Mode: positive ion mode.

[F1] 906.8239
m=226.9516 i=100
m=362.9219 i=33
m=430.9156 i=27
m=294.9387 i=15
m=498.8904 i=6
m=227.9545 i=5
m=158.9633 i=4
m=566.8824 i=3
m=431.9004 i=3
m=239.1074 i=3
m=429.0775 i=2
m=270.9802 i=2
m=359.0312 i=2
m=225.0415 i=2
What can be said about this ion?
Probably not a sample metabolite as such: salt cluster ion, C13H13O26Na14+. (p = 0.90). Retention 689 s.

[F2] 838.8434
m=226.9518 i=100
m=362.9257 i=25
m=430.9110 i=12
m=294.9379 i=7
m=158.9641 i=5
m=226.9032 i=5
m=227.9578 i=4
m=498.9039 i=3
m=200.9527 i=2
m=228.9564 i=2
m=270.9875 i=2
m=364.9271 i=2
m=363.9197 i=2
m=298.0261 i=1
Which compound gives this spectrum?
Probably not a sample metabolite as such: salt cluster ion, C12H8O20F6Na11+. (p = 0.89). Retention 687 s.

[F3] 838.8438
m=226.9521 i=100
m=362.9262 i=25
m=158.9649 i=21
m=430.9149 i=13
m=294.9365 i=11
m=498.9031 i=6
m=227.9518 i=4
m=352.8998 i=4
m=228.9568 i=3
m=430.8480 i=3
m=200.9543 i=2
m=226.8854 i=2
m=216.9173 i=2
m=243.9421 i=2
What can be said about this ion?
Probably not a sample metabolite as such: salt cluster ion, C12H8O20F6Na11+. (p = 0.89). Retention 622 s.

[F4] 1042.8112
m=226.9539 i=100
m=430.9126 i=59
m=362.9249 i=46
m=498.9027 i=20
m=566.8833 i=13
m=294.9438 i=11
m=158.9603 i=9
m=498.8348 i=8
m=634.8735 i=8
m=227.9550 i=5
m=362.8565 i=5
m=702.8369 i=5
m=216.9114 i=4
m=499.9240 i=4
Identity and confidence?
Probably not a sample metabolite as such: salt cluster ion, C15H13O28F3Na15+. (p = 0.95). Retention 656 s.

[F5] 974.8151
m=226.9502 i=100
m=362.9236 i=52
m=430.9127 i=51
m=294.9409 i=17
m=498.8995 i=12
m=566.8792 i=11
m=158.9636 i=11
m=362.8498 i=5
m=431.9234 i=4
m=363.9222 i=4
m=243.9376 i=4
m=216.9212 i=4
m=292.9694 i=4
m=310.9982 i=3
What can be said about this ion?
Tentative composition C63H108NO6+. This scan alone may not settle the call. Much of the strong signal is not assigned to this ion. Retention 669 s.

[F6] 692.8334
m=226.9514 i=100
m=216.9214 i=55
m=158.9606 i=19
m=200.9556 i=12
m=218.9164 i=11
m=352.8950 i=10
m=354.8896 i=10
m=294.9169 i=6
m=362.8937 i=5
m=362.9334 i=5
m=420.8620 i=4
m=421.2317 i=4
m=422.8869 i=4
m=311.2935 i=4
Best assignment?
Likely inorganic or metal-containing ion. (p = 0.80). Retention 630 s.

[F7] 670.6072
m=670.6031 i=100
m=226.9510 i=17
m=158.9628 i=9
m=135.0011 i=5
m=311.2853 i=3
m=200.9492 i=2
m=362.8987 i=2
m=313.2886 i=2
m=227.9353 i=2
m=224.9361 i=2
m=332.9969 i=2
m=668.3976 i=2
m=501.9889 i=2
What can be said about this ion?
Likely inorganic or metal-containing ion. This scan alone may not settle the call. (p = 0.78). Retention 690 s.

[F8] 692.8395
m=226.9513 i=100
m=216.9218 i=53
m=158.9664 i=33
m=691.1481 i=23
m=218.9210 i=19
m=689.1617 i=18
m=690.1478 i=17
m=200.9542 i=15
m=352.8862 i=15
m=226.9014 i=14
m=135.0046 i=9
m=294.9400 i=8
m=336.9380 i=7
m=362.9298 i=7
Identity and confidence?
Likely inorganic or metal-containing ion. This scan alone may not settle the call. (p = 0.78). Retention 620 s.

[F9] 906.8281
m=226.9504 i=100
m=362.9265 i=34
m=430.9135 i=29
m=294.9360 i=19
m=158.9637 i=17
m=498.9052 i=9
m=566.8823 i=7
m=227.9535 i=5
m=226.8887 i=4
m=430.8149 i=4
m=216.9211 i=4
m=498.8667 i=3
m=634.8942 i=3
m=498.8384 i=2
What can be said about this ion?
Probably not a sample metabolite as such: salt cluster ion, C13H13O26Na14+. (p = 0.90). Retention 658 s.

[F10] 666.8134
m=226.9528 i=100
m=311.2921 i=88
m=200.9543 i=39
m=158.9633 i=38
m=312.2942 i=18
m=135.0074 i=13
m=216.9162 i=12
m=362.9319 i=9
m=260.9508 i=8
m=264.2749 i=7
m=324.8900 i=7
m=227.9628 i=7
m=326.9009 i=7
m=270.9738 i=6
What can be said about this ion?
Likely inorganic or metal-containing ion. (p = 0.80). Retention 627 s.

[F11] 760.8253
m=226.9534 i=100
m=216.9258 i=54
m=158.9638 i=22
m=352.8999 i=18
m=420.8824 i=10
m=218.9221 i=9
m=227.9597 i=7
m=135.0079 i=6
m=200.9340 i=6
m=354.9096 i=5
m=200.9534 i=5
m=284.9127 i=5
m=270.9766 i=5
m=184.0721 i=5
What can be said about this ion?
Probably not a sample metabolite as such: salt cluster ion, C10H10O20ClNa12+. (p = 0.61). Retention 648 s.

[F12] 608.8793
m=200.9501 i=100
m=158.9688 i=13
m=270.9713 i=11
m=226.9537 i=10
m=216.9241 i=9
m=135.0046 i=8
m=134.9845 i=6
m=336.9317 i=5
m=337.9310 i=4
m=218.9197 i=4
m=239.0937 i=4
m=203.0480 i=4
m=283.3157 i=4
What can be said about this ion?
Likely inorganic or metal-containing ion. (p = 0.80). Retention 617 s.

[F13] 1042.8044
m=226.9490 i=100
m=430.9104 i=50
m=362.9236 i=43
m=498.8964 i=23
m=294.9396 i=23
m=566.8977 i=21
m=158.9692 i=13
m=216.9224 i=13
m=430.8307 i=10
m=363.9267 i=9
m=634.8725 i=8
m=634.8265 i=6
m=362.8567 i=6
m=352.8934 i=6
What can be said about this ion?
Probably not a sample metabolite as such: salt cluster ion, C15H11O26F6Na14+. (p = 0.94). Retention 625 s.

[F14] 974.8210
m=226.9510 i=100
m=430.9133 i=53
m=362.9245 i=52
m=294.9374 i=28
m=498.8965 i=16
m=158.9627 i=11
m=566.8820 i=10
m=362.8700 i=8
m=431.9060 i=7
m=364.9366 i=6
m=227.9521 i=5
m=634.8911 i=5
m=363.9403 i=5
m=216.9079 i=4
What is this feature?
Probably not a sample metabolite as such: salt cluster ion, C14H14O28Na15+. (p = 0.65). Retention 637 s.

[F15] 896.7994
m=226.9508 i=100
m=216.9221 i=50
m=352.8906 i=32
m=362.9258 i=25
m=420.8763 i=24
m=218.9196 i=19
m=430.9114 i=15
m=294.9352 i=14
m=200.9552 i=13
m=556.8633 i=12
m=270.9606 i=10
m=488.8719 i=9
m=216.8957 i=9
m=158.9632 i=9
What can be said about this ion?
Probably not a sample metabolite as such: salt cluster ion, C12H12O24ClNa14+. (p = 0.66). Retention 636 s.

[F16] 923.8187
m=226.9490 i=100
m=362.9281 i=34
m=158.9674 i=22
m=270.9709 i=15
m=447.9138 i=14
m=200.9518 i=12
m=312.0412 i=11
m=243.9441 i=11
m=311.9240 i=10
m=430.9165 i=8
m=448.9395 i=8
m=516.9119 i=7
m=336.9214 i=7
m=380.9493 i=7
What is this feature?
Probably not a sample metabolite as such: salt cluster ion, C13H16NO24Na12K2+. This scan alone may not settle the call. (p = 0.63). Retention 686 s.

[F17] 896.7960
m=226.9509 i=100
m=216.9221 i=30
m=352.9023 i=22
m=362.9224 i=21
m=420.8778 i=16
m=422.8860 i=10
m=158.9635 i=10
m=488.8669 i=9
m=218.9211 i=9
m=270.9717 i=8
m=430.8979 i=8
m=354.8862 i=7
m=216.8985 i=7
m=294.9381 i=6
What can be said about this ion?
Probably not a sample metabolite as such: salt cluster ion, C11H13N2O26Na10K2+. (p = 0.59). Retention 638 s.

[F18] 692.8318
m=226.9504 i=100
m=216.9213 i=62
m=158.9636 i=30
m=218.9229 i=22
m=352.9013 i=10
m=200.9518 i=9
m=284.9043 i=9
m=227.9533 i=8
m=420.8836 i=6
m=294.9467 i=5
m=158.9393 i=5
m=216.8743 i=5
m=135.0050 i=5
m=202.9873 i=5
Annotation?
Likely inorganic or metal-containing ion. (p = 0.80). Retention 632 s.

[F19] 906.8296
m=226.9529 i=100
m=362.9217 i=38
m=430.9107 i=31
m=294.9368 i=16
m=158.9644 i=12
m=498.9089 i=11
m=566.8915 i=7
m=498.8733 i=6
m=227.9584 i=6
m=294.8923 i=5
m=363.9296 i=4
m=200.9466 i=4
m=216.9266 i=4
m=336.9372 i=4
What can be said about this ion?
Probably not a sample metabolite as such: salt cluster ion, C13H13O26Na14+. This scan alone may not settle the call. (p = 0.86). Retention 627 s.

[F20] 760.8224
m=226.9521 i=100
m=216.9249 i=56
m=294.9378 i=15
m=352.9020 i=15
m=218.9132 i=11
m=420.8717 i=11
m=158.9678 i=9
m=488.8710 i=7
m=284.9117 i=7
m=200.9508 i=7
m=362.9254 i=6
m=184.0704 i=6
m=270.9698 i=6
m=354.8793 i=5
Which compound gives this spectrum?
Probably not a sample metabolite as such: salt cluster ion, C10H10O20ClNa12+. (p = 0.61). Retention 618 s.

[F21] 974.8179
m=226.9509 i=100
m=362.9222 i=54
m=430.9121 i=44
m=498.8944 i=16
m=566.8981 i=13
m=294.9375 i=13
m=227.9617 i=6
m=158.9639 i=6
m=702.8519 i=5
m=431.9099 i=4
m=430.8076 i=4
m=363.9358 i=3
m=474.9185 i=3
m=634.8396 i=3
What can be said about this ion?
Probably not a sample metabolite as such: salt cluster ion, C14H14O28Na15+. (p = 0.65). Retention 701 s.

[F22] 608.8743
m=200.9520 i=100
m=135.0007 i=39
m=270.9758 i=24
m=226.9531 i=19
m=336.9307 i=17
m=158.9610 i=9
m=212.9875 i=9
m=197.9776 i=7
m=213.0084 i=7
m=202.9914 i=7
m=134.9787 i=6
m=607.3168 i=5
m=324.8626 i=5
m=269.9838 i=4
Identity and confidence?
Likely inorganic or metal-containing ion. (p = 0.80). Retention 643 s.

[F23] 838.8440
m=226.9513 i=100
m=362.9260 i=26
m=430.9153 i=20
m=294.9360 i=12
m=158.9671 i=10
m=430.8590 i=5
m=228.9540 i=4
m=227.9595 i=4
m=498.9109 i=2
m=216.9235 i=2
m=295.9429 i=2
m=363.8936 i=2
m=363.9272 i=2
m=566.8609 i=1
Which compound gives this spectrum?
Probably not a sample metabolite as such: salt cluster ion, C12H8O20F6Na11+. (p = 0.89). Retention 653 s.

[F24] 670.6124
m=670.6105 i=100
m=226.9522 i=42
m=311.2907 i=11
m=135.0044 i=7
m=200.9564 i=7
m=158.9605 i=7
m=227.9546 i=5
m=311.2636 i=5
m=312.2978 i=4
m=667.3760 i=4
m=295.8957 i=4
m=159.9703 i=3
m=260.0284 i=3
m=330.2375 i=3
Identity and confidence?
Composition C42H81NNaO3+; not identified further. Another ion of the same compound would help confirm this. Retention 697 s.

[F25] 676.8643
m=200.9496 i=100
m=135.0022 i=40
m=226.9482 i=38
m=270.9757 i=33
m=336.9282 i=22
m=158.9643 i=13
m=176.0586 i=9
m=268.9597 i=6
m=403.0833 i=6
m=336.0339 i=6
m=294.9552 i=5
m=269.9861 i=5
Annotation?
Likely inorganic or metal-containing ion. (p = 0.80). Retention 668 s.

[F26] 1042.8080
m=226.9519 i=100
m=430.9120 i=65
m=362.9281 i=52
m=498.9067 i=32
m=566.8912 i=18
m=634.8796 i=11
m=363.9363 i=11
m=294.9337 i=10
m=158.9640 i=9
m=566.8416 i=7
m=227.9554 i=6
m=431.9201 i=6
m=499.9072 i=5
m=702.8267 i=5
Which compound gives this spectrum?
Probably not a sample metabolite as such: salt cluster ion, C15H11O26F6Na14+. (p = 0.94). Retention 686 s.

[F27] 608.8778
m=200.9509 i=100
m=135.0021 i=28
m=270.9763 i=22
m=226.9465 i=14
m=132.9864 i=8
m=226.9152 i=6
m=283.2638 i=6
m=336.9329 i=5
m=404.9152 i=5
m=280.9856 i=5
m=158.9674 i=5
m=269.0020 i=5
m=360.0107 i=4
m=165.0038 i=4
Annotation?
Likely inorganic or metal-containing ion. (p = 0.80). Retention 651 s.

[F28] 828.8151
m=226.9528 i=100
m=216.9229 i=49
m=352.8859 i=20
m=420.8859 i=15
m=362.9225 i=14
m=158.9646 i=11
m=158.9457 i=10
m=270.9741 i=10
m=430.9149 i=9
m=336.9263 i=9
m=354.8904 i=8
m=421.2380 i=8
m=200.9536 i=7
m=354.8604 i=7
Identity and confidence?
Probably not a sample metabolite as such: salt cluster ion, C11H11O22ClNa13+. (p = 0.53). Retention 653 s.

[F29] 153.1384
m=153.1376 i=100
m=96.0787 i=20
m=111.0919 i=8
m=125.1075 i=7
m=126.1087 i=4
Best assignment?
Tentative composition C9H17N2+. This scan alone may not settle the call. Retention 626 s.

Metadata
Source given for the study: animalia
Instrument: maXis
Preparation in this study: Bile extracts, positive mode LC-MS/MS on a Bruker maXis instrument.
Method: positive mode LC-MS/MS, maXis
Material: bile
Study: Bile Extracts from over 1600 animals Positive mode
Tags: Bile Acids, Animals, Bile Salts
Accession: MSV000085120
